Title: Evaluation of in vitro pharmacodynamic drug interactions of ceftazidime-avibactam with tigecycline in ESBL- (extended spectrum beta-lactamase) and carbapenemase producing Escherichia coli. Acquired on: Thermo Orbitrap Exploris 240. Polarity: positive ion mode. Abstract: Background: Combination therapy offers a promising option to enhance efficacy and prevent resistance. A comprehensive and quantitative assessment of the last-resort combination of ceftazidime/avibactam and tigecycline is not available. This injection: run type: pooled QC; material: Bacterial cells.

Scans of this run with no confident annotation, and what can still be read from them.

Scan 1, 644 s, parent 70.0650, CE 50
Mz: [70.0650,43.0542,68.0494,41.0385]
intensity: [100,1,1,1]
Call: The ion is C4H8N+. (p = 0.99).
Peaks:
m/z 70.0650 precursor
m/z 43.0542 C3H7+
m/z 41.0385 C3H5+

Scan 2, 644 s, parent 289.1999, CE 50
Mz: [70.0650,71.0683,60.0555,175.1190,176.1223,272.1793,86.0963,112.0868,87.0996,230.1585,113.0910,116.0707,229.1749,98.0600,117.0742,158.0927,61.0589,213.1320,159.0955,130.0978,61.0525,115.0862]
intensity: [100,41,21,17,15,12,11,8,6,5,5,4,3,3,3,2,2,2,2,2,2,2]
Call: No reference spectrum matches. No confident formula. Small ions: 112.0868 C5H10N3+, 86.0963 C5H12N+, 70.0650 C4H8N+. Commonly read as 70.0650 (proline immonium), though other structures fit. The spectrum may be mixed.

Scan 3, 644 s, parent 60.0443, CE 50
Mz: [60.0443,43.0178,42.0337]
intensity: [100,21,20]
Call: The ion is C2H6NO+. Likely class: Carboximidic acids and derivatives. May be an in-source fragment. (p = 1.00).
Peaks:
m/z 60.0443 precursor
m/z 43.0178 C2H3O+
m/z 42.0337 C2H4N+

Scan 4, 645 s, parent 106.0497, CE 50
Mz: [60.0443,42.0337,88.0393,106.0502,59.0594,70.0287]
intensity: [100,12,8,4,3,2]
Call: Likely SERINE, NC(CO)C(=O)O (C3H7NO3, [M+H]+). (p = 0.72).
Possible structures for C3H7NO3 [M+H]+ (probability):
SERINE, NC(CO)C(=O)O 0.72
other 0.28
Peaks:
m/z 106.0502 precursor
m/z 88.0393 C3H6NO2+
m/z 60.0443 C2H6NO+
m/z 42.0337 C2H4N+

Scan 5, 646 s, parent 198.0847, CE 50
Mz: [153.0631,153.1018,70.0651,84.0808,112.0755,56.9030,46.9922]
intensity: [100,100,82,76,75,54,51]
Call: Likely Citrulline, NC(=O)NCCCC(N)C(=O)O (C6H13N3O3, [M+Na]+). Likely class: Carboxylic acids and derivatives. This ion alone may not settle the call. (p = 0.89).
Peaks:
m/z 153.0631 C5H10N2NaO2+
m/z 112.0755 C6H10NO+
m/z 84.0808 C5H10N+
m/z 70.0651 C4H8N+

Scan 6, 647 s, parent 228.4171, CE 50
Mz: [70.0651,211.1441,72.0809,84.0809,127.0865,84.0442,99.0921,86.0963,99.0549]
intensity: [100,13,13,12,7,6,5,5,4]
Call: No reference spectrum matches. No confident formula. The spectrum may be mixed.

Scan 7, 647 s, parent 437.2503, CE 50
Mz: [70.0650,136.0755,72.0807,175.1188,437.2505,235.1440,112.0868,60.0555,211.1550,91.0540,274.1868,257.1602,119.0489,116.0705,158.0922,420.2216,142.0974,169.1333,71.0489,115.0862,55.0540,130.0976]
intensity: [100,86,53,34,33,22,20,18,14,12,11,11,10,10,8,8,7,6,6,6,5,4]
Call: [M+H]+ of C20H32N6O5; a weak lead is Tyr-Val-Arg, CC(C)C(NC(=O)C(N)Cc1ccc(O)cc1)C(=O)NC(CCCN=C(N)N)C(=O)O or something close to it. (p = 0.52).
Possible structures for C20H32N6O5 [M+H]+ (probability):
Tyr-Val-Arg, CC(C)C(NC(=O)C(N)Cc1ccc(O)cc1)C(=O)NC(CCCN=C(N)N)C(=O)O 0.24
other 0.76
Peaks:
m/z 437.2505 precursor
m/z 274.1868 C11H24N5O3+
m/z 257.1602 C11H21N4O3+
m/z 235.1440 C13H19N2O2+
m/z 211.1550 C10H19N4O+
m/z 175.1188 C6H15N4O2+
m/z 169.1333 C9H17N2O+
m/z 158.0922 C6H12N3O2+
m/z 142.0974 C6H12N3O+
m/z 136.0755 C8H10NO+
m/z 130.0976 C5H12N3O+
m/z 119.0489 C8H7O+
m/z 116.0705 C5H10NO2+
m/z 115.0862 C5H11N2O+
m/z 112.0868 C5H10N3+
m/z 91.0540 C7H7+
m/z 72.0807 C4H10N+
m/z 71.0489 C4H7O+
m/z 70.0650 C4H8N+
m/z 55.0540 C4H7+

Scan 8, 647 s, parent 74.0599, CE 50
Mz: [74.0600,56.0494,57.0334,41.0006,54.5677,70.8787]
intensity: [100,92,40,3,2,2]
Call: Ion C3H8NO+, likely [M+H]+ of C3H7NO; structure open. (p = 0.74).
Possible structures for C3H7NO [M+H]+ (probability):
2-aminoprop-2-en-1-ol, C=C(N)CO 0.28
Propanamide, CCC(N)=O 0.12
N-Methylacetamide, CNC(C)=O 0.10
other 0.50
Peaks:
m/z 74.0600 precursor
m/z 57.0334 C3H5O+
m/z 56.0494 C3H6N+
